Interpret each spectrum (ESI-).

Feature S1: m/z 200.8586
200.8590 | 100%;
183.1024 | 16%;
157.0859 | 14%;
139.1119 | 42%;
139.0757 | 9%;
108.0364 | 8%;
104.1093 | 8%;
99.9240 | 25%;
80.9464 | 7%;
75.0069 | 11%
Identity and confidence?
Reads as inorganic or metal-containing ion. This scan alone may not settle the call. The spectrum may be mixed. tR 218 s. CE 25.

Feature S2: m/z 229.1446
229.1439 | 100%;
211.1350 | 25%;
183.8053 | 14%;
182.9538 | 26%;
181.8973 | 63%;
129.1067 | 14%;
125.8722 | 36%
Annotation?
Best ion formula, uncertain: C12H21O4-. tR 227 s. CE 25.

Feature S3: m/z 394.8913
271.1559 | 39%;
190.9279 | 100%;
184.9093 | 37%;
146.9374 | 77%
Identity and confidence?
Reads as inorganic or metal-containing ion. tR 220 s. CE 25.

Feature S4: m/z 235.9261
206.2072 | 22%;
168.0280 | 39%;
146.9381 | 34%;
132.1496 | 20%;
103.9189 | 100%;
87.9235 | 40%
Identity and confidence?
Reads as inorganic or metal-containing ion. tR 222 s. CE 25.

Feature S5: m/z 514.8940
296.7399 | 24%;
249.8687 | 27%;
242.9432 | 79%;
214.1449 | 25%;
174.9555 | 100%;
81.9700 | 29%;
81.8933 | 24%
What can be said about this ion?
Reads as inorganic or metal-containing ion. tR 223 s. CE 25.

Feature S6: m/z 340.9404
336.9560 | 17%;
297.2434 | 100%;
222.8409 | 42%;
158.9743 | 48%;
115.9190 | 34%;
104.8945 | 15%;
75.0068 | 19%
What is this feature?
Reads as inorganic or metal-containing ion. This scan alone may not settle the call. The spectrum may be mixed. tR 223 s. CE 25.

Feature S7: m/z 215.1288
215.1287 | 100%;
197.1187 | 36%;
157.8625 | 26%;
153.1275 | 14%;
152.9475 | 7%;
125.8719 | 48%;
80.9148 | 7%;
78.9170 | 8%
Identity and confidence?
Best ion formula, uncertain: C11H19O4-. This ion alone may not settle the call. tR 225 s. CE 25.

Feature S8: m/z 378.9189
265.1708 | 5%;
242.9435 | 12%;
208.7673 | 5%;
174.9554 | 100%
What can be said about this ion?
Reads as inorganic or metal-containing ion. tR 226 s. CE 25.

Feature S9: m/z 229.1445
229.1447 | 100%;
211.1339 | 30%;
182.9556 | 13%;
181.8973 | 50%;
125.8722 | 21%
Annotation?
Best ion formula, uncertain: C12H21O4-. tR 220 s. CE 25.

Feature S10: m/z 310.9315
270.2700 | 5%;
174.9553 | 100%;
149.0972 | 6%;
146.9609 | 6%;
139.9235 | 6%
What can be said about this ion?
Reads as inorganic or metal-containing ion. The spectrum may be mixed. tR 224 s. CE 25.

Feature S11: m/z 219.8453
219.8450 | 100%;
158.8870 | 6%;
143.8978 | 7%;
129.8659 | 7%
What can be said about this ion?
Reads as inorganic or metal-containing ion. This scan alone may not settle the call. tR 223 s. CE 25.

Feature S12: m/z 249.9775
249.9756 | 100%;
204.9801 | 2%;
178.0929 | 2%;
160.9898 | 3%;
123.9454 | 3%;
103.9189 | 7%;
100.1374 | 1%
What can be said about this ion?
Reads as inorganic or metal-containing ion. tR 224 s. CE 25.

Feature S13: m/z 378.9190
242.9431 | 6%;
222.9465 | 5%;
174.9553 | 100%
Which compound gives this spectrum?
Reads as inorganic or metal-containing ion. This scan alone may not settle the call. tR 219 s. CE 25.

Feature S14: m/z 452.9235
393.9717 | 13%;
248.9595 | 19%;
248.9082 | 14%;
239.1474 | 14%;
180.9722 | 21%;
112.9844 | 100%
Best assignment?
Reads as inorganic or metal-containing ion. tR 222 s. CE 25.

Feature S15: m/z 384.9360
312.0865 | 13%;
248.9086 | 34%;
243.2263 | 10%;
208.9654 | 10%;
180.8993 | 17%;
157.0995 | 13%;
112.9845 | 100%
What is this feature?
Reads as inorganic or metal-containing ion. tR 220 s. CE 25.

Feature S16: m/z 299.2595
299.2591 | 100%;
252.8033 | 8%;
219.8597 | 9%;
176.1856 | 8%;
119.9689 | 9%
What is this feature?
Best ion formula, uncertain: C18H35O3-. tR 226 s. CE 25.

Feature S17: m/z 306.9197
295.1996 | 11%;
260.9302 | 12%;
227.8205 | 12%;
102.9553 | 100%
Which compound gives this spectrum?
Reads as inorganic or metal-containing ion. tR 225 s. CE 25.

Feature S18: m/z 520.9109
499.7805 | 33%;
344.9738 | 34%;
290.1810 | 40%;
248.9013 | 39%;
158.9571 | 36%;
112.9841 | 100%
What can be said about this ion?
Reads as inorganic or metal-containing ion. tR 223 s. CE 25.

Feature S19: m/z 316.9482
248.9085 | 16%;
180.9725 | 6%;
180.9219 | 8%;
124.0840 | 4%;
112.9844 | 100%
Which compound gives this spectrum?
Reads as inorganic or metal-containing ion. tR 225 s. CE 25.

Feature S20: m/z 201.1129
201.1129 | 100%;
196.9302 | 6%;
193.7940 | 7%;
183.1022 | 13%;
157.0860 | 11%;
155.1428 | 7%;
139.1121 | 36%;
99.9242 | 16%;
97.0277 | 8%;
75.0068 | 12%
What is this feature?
Ion C10H17O4-, likely [M-H]- of C10H18O4; structure open. This scan alone may not settle the call. The spectrum may be mixed. tR 223 s. CE 25.
Ranked candidates for C10H18O4 [M-H]-: Sebacic acid, O=C(O)CCCCCCCCC(=O)O: 0.13 | not listed: 0.87
Peak assignments: 201.1129 = C10H17O4- precursor | 183.1022 = C10H15O3- loss of H2O | 157.0860 = C8H13O3- loss of C2H4O | 139.1121 = C9H15O- loss of CH2O3

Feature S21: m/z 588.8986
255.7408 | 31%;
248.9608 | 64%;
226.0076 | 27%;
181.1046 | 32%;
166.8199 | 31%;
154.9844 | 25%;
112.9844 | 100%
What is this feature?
Reads as inorganic or metal-containing ion. tR 225 s. CE 25.

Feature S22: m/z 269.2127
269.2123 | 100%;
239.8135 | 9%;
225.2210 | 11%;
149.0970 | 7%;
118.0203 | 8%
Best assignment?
Best ion formula, uncertain: C16H29O3-. This scan alone may not settle the call. tR 223 s. CE 25.

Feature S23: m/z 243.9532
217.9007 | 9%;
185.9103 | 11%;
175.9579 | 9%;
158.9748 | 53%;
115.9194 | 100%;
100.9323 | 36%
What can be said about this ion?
Reads as inorganic or metal-containing ion. tR 222 s. CE 25.

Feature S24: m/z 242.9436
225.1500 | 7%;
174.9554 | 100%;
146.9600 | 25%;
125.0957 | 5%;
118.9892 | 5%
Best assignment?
Reads as inorganic or metal-containing ion. tR 223 s. CE 25.

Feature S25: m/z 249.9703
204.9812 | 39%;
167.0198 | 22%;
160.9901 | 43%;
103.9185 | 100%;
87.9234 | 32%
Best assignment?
Reads as inorganic or metal-containing ion. The spectrum may be mixed. tR 220 s. CE 25.

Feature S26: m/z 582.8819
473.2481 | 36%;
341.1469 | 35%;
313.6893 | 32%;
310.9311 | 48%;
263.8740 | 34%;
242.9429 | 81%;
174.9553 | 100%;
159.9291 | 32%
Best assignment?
Reads as inorganic or metal-containing ion. This scan alone may not settle the call. tR 219 s. CE 25.

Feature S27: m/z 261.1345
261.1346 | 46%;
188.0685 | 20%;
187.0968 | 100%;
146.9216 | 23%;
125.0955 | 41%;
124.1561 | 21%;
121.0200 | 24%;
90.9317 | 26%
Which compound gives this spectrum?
Best ion formula, uncertain: C12H21O6-. tR 220 s. CE 25.

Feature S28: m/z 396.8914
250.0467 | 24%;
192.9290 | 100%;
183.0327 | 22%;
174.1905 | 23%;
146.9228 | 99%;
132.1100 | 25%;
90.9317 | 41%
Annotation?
Reads as inorganic or metal-containing ion. This scan alone may not settle the call. tR 225 s. CE 25.

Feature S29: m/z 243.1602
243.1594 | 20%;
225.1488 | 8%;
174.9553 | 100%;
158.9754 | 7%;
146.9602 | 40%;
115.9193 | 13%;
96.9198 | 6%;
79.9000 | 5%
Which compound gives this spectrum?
Best ion formula, uncertain: C13H23O4-. Much of the strong signal is not assigned to this ion. The spectrum may be mixed. tR 222 s. CE 25.

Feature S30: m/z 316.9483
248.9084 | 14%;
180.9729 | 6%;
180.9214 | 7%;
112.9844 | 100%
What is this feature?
Reads as inorganic or metal-containing ion. tR 219 s. CE 25.

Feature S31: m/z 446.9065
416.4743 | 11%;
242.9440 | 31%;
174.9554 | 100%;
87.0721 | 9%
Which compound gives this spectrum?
Reads as inorganic or metal-containing ion. tR 222 s. CE 25.

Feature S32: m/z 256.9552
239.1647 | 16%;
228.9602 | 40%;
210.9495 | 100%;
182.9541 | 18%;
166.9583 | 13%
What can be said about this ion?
Reads as inorganic or metal-containing ion. The spectrum may be mixed. tR 221 s. CE 25.

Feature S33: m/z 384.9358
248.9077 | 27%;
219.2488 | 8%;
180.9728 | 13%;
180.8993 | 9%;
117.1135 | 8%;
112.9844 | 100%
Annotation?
Probably not a sample metabolite as such: salt cluster ion, C6O6F9Na2-. tR 227 s. CE 25.

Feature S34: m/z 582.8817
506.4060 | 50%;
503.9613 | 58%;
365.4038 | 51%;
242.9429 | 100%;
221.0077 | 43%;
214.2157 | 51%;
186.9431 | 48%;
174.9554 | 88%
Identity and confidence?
Reads as inorganic or metal-containing ion. This scan alone may not settle the call. tR 227 s. CE 25.

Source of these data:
Organism or sample type: Homo sapiens
Instrument: Thermo Q Exactive Orbitrap
Study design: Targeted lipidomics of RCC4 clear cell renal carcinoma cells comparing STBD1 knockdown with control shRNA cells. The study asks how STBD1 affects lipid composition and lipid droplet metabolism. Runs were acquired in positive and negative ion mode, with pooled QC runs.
Sample metadata: genotype: STBD1 knockdown (shSTBD1); strain: RCC4; medium: DMEM with 10% fetal bovine serum; method: negative ion mode; extract: methanol-chloroform lipid extraction; material: renal cancer cells
Project: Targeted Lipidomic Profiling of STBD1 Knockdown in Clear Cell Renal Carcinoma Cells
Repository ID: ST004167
